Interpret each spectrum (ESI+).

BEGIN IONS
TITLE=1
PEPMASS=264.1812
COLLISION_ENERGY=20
229.1423 999 C12H21O4+ (H2O + NH3 lost)
97.1012 623 C7H13+
125.0949 589 C8H13O+
171.0995 365 C9H15O3+ (C3H11NO2 lost)
83.0856 250 C6H11+
189.1103 222 C9H17O4+ (C3H9NO lost)
143.0681 172
69.0699 146 C5H9+
230.1459 127
107.0857 114 C8H11+
125.0583 106 C7H9O2+
97.0651 62 C6H9O+
81.0699 57 C6H9+
79.0539 54 C6H7+
126.0978 53
67.0542 43 C5H7+
153.0882 42
98.1043 41
END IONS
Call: [M+NH4]+ of C12H22O5; a weak lead is 9-(3-hydroxypropoxy)-9-oxononanoic acid, O=C(O)CCCCCCCC(=O)OCCCO or something close to it. Confidence 0.52. tR 142 s.
Candidates for C12H22O5 [M+NH4]+, with the chance of each: 9-(3-hydroxypropoxy)-9-oxononanoic acid, O=C(O)CCCCCCCC(=O)OCCCO (0.31); 9-(2-hydroxypropoxy)-9-oxononanoic acid, CC(O)COC(=O)CCCCCCCC(=O)O (0.19); none of these (0.50)

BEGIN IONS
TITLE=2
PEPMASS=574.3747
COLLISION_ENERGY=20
574.3821 999 precursor
89.0601 629 C4H9O2+
133.0845 543 C6H13O3+
103.0391 517 C4H7O3+
117.0536 491 C5H9O3+
103.0756 343 C5H11O2+
147.0991 228
87.0440 172 C4H7O2+
177.1106 151 C8H17O4+
191.1260 148 C9H19O4+
557.3516 141 C26H53O12+ (NH3 lost)
161.0796 134 C7H13O4+
101.0600 119 C5H9O2+
145.1212 98 C8H17O2+
101.0956 95 C6H13O+
87.0805 85 C5H11O+
559.3751 85
161.1140 77
END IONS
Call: C26H56NO12+; most likely C26H52O12 as [M+NH4]+. No structure assigned. A better scan would help confirm this. Confidence 0.91. tR 143 s.
Candidates for C26H52O12 [M+NH4]+, with the chance of each: COCCOCCOCCOCCOCCOCCOCCOCCOCCOCCC(=O)OC(C)(C)C (0.06); CCOCCOCCOCCOCCOCCOCCOCCOCCOCCOCC(=O)OC(C)(C)C (0.04); CCCCOCCOCCOCCOCCOCCOCCOCCOCCOCCOCCC(=O)OC (0.03); none of these (0.87)

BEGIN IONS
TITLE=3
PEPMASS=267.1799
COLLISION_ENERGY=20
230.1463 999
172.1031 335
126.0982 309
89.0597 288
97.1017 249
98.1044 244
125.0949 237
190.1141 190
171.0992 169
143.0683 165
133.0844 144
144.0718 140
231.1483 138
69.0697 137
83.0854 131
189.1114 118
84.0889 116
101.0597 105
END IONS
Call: Best ion formula, uncertain: C12H27O6+. A better scan would help confirm this. Some main peaks are unassigned, so the spectrum may be mixed. tR 144 s.

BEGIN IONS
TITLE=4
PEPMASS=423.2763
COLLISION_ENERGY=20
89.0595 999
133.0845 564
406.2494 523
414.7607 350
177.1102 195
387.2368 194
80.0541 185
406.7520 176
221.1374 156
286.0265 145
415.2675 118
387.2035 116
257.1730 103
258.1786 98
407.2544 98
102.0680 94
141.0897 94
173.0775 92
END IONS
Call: Reads as multiply charged ion. Another ion of the same compound would help confirm this. Confidence 0.90. tR 146 s.

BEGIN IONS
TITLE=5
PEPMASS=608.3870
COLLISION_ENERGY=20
608.3854 999 precursor
89.0595 664 C4H9O2+
133.0842 646 C6H13O3+
177.1094 290
591.3574 185 C26H55O14+ (NH3 lost)
103.0758 112 C5H11O2+
87.0443 94 C4H7O2+
606.4097 84
134.0872 66
147.0996 64 C7H15O3+
592.3604 62
221.1369 60 C10H21O5+
279.2317 55 C18H31O2+
575.4705 50
417.3758 48
577.4818 46
191.1261 45 C9H19O4+
117.0544 42 C5H9O3+
END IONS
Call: [M+NH4]+ of C26H54O14, probably HO-PEG13-OH, OCCOCCOCCOCCOCCOCCOCCOCCOCCOCCOCCOCCOCCO. Class: Organooxygen compounds. Confidence 0.82. tR 148 s.
Candidates for C26H54O14 [M+NH4]+, with the chance of each: HO-PEG13-OH, OCCOCCOCCOCCOCCOCCOCCOCCOCCOCCOCCOCCOCCO (0.82); none of these (0.18)

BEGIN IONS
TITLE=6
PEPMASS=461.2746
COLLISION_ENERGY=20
257.1745 999 C14H25O4+
425.2538 817 C23H37O7+ (2 H2O lost)
443.2649 728 C23H39O8+ (H2O lost)
255.1583 396 C14H23O4+
123.0793 311 C8H11O+
169.0838 285 C9H13O3+
427.2688 274
426.2558 235
171.0991 228
187.0943 227 C9H15O4+
89.0597 200 C4H9O2+
258.1781 180
444.2651 180
239.1629 135 C14H23O3+
141.0888 133
151.0738 129 C9H11O2+
133.0842 124 C6H13O3+
429.2498 122 C22H37O8+ (CH4O lost)
END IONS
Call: Best ion formula, uncertain: C23H41O9+. Confidence 0.69. tR 151 s.

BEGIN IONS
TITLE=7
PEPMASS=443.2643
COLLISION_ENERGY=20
89.0597 999 C4H9O2+
133.0843 596 C6H13O3+
436.7747 378
428.2620 320
257.1746 302 C14H25O4+
103.0395 275 C4H7O3+
424.1513 224
437.2793 206
427.2568 181
117.0537 175 C5H9O3+
177.1099 175 C8H17O4+
425.2559 151 C23H37O7+ (H2O lost)
429.2681 145
255.1578 140 C14H23O4+
411.2402 139 C22H35O7+ (CH4O lost)
425.1343 134
87.0446 132 C4H7O2+
102.0676 128
END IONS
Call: Best ion formula, uncertain: C23H39O8+. This spectrum alone may not be enough to confirm it. Confidence 0.69. tR 152 s.

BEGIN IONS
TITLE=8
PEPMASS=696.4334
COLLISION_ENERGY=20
696.4390 999 precursor
133.0843 566 C6H13O3+
89.0598 519 C4H9O2+
177.1105 262 C8H17O4+
679.4133 240 C30H63O16+ (NH3 lost)
103.0757 180 C5H11O2+
147.0989 146
191.1261 92 C9H19O4+
87.0437 89 C4H7O2+
680.4137 74
694.4583 70
221.1372 58 C10H21O5+
101.0960 56 C6H13O+
205.1418 55 C10H21O4+
101.0606 49 C5H9O2+
131.0689 48 C6H11O3+
145.1198 46
117.0915 45 C6H13O2+
END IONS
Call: [M+NH4]+ of C30H62O16, probably HO-PEG15-OH, OCCOCCOCCOCCOCCOCCOCCOCCOCCOCCOCCOCCOCCOCCOCCO. Class: Organooxygen compounds. Confidence 0.72. tR 152 s.
Candidates for C30H62O16 [M+NH4]+, with the chance of each: HO-PEG15-OH, OCCOCCOCCOCCOCCOCCOCCOCCOCCOCCOCCOCCOCCOCCOCCO (0.72); none of these (0.28)

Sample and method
Species: Homo sapiens
Mass spectrometer: Bruker Impact II QqTOF
This injection: clinical group: compensated NAFLD-related cirrhosis; material: serum; method: HILIC; SeQuant ZIC-pHILIC Column; Bruker Impact II QqTOF; chromatography: HILIC; SeQuant ZIC-pHILIC Column
Dataset: Cirrhosis-related metabolomics study
